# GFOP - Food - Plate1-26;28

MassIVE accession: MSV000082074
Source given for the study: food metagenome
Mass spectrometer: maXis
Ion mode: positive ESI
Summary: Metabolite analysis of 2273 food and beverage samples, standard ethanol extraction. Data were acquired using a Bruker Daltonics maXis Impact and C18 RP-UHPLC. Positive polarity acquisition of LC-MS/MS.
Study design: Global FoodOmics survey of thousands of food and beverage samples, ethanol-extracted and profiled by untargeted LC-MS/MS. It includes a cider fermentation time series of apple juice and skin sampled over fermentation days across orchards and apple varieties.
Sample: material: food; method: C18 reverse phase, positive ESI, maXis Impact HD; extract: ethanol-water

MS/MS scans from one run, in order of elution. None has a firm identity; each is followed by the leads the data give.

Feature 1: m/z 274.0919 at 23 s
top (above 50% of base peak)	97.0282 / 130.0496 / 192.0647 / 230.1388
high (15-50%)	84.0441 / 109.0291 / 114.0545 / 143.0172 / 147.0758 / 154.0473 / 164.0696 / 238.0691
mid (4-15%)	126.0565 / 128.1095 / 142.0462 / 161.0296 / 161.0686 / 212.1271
Main product ions: 238.0691 C11H12NO5+, 192.0647 C10H10NO3+, 164.0696 C9H10NO2+, 130.0496 C5H8NO3+, 97.0282 C5H5O2+, 84.0441 C4H6NO+. Ion C11H16NO7+, likely [M+H]+ of C11H15NO7; structure open.
Chance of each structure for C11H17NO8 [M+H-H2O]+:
  O=C(O)C1CCC(=O)N1CC1(O)OCC(O)C(O)C1O: 8%
  N-Fructosyl pyroglutamate, O=C(O)C1CCC(=O)N1CC1(O)OC(CO)C(O)C1O: 7%
  not listed: 85%

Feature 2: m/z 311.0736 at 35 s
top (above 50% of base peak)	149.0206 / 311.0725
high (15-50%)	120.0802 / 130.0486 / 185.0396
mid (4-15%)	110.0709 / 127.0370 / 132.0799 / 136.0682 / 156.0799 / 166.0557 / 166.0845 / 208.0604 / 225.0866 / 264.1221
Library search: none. No formula scored well. Precursor loses C6H10O5 to 149.0206. Fragments with one fitting formula: 132.0799 C9H10N+, 120.0802 C8H10N+.

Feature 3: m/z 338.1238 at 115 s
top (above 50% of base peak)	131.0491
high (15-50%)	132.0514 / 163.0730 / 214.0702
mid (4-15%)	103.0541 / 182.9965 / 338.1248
Ion C16H20NO7+, likely [M+H]+ of C16H19NO7; structure open. Likely class: Carboxylic acids and derivatives.
Chance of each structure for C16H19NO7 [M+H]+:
  COc1cc(C=CCC(=O)NC(CCC(=O)O)C(=O)O)ccc1O (in silico): 14%
  COc1cc(C=CCNC(CC(=O)O)C(=O)O)ccc1OC(C)=O (in silico): 3%
  not listed: 83%

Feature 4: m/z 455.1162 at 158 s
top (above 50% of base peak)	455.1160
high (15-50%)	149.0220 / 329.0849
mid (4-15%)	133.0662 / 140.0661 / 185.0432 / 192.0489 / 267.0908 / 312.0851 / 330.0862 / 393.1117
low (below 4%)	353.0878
Peaks explained: 393.1117 C17H22NaO9+, 353.0878 C16H17O9+, 185.0432 C8H9O5+, 149.0220 C8H5O3+. [M+Na]+ of C18H24O12; a weak lead is Licoagroside B, Cc1occc(=O)c1OC1OC(COC(=O)CC(C)(O)CC(=O)O)C(O)C(O)C1O or something close to it.
Chance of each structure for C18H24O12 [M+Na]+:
  Licoagroside B, Cc1occc(=O)c1OC1OC(COC(=O)CC(C)(O)CC(=O)O)C(O)C(O)C1O: 33%
  not listed: 67%

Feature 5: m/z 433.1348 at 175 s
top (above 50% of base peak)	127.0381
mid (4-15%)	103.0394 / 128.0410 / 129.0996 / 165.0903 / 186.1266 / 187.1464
Assigned ions: 187.1464 C14H19+, 165.0903 C10H13O2+, 127.0381 C6H7O3+, 103.0394 C4H7O3+. [M+H]+ of C18H24O12; a weak lead is Licoagroside B, Cc1occc(=O)c1OC1OC(COC(=O)CC(C)(O)CC(=O)O)C(O)C(O)C1O or something close to it.
Chance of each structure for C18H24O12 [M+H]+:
  Licoagroside B, Cc1occc(=O)c1OC1OC(COC(=O)CC(C)(O)CC(=O)O)C(O)C(O)C1O: 51%
  not listed: 49%

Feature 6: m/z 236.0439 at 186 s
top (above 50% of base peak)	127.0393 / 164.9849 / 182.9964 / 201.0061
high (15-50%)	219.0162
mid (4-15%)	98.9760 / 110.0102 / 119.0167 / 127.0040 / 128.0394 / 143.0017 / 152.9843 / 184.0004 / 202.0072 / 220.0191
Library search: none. No formula scored well. Precursor loses NH3 to 219.0162, H2O + NH3 to 201.0061. Fragments with one fitting formula: 127.0393 C6H7O3+.

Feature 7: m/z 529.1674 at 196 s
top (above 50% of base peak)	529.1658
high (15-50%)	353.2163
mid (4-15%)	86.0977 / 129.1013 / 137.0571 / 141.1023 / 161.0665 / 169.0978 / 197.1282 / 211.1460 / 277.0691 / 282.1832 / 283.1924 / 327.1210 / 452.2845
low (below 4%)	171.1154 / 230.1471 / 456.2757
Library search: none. No formula scored well. Fragments with one fitting formula: 141.1023 C7H13N2O+.

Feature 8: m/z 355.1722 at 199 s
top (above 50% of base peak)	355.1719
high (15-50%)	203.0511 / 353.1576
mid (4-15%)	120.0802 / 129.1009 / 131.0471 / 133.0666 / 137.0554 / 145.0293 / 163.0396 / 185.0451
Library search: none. No formula scored well. Fragments with one fitting formula: 120.0802 C8H10N+.

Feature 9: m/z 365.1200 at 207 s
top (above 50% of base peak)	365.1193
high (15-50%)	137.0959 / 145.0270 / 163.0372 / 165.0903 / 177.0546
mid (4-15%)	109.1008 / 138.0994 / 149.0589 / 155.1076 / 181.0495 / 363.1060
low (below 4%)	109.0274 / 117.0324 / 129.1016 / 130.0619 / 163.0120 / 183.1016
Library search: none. No formula scored well. Fragments with one fitting formula: 109.1008 C8H13+.

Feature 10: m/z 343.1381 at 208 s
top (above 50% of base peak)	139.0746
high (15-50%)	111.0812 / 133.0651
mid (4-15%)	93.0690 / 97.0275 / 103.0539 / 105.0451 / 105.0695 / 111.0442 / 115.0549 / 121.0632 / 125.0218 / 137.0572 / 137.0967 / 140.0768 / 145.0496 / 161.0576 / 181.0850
Assigned ions: 181.0850 C10H13O3+, 139.0746 C8H11O2+, 133.0651 C9H9O+, 111.0812 C7H11O+, 105.0695 C8H9+, 97.0275 C5H5O2+. Ion C16H23O8+, likely [M+H]+ of C16H22O8; structure open.

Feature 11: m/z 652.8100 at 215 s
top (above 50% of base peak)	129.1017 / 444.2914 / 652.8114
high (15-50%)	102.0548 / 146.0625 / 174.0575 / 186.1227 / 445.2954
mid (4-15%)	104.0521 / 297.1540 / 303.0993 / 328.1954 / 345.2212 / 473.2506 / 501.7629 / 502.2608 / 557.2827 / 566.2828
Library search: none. No formula scored well. Fragments with one fitting formula: 102.0548 C4H8NO2+.

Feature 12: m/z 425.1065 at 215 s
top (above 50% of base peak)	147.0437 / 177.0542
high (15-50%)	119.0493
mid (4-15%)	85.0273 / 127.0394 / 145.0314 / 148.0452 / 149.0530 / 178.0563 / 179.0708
Peaks explained: 179.0708 C10H11O3+, 177.0542 C10H9O3+, 147.0437 C9H7O2+, 127.0394 C6H7O3+, 119.0493 C8H7O+, 85.0273 C4H5O2+. Best ion formula, uncertain: C19H21O11+.
Chance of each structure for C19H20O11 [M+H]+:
  Cc1cc(=O)oc2cc(OC3OC(COC(=O)CC(=O)O)C(O)C(O)C3O)ccc12: 23%
  not listed: 77%

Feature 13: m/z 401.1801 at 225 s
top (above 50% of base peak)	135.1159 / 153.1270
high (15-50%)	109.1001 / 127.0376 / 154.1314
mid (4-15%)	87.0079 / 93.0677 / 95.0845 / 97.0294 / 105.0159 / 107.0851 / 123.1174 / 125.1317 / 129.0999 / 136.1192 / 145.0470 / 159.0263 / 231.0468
Best ion formula, uncertain: C19H29O9+. This spectrum alone may not be enough to confirm it.

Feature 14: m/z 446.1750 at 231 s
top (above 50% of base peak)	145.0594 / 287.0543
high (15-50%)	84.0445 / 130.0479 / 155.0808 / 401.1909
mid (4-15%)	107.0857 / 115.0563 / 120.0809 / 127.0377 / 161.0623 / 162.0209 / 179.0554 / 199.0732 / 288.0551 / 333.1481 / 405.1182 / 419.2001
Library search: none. No formula scored well. Fragments with one fitting formula: 145.0594 C5H9N2O3+, 120.0809 C8H10N+, 107.0857 C8H11+, 84.0445 C4H6NO+.

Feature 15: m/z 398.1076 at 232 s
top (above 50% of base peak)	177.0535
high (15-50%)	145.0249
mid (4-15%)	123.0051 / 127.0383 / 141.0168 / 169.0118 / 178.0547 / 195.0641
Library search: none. Tentative formulas, best first: C14H22N3NaO7P+ (score 0.14, explains 100%).

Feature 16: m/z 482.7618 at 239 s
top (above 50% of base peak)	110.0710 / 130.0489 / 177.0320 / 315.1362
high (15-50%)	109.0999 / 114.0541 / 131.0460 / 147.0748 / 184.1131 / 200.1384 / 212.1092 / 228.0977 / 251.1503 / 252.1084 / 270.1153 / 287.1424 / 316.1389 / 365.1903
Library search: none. No formula scored well. Fragments with one fitting formula: 147.0748 C5H11N2O3+, 130.0489 C5H8NO3+, 114.0541 C5H8NO2+.

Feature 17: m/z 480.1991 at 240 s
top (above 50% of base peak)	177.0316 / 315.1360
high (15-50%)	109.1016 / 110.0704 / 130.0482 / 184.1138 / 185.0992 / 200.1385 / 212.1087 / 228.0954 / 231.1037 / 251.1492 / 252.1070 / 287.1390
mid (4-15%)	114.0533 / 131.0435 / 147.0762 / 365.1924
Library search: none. No formula scored well. Fragments with one fitting formula: 109.1016 C8H13+.

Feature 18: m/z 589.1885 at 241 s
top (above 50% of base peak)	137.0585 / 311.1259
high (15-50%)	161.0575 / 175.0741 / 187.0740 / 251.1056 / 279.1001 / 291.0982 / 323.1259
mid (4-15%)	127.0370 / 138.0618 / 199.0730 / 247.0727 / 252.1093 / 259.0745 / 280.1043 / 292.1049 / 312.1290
Fragments: 323.1259 C20H19O4+, 311.1259 C19H19O4+, 291.0982 C19H15O3+, 279.1001 C18H15O3+, 175.0741 C11H11O2+, 137.0585 C8H9O2+. Best ion formula, uncertain: C29H33O13+.

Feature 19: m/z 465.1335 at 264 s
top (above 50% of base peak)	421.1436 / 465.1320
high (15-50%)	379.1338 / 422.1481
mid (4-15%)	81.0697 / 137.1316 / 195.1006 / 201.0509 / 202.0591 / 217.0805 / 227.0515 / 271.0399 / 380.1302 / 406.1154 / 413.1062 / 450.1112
Ion C20H26NaO11+, likely [M+Na]+ of C20H26O11; structure open. Another ion of the same compound would help confirm this.

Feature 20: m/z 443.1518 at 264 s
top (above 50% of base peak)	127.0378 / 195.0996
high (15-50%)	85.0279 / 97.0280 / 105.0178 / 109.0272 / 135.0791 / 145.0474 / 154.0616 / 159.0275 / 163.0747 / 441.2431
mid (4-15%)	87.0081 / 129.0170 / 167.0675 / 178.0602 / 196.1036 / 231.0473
Fragments: 195.0996 C11H15O3+, 127.0378 C6H7O3+. Ion C20H27O11+, likely [M+H]+ of C20H26O11; structure open.

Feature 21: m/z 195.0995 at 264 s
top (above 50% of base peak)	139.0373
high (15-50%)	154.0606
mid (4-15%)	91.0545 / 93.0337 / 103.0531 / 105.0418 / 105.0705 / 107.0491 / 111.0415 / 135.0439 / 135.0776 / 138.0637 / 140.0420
Main product ions: 139.0373 C7H7O3+, 135.0439 C8H7O2+, 103.0531 C8H7+, 93.0337 C6H5O+. The ion is C11H15O3+. May be an in-source fragment.

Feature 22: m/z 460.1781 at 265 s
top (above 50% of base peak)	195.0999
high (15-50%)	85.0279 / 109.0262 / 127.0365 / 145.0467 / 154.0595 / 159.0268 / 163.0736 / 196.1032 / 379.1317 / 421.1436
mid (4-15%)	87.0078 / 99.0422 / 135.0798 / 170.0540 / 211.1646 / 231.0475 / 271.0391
Best ion formula, uncertain: C20H30NO11+. Another ion of the same compound would help confirm this. Much of the strong signal is not assigned to this ion.

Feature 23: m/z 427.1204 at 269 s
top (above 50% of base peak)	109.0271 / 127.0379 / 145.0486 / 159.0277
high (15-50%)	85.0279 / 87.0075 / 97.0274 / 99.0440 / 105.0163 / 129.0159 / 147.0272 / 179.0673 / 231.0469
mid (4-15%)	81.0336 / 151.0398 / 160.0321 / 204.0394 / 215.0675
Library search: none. No formula scored well. Fragments with one fitting formula: 87.0075 C3H3O3+, 85.0279 C4H5O2+.

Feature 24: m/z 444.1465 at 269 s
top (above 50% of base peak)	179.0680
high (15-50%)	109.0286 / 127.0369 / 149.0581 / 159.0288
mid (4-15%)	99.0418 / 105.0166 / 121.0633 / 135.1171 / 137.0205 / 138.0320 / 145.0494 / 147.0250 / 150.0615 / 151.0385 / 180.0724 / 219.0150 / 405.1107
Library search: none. No formula scored well. Fragments with one fitting formula: 135.1171 C10H15+, 109.0286 C6H5O2+.

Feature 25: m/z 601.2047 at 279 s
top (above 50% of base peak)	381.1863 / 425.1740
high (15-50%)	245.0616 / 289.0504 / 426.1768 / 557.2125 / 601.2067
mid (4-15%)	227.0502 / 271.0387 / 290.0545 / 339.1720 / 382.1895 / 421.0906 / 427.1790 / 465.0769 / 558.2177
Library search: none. No formula scored well. Precursor loses CO2 to 557.2125, C6H8O6 to 425.1740.
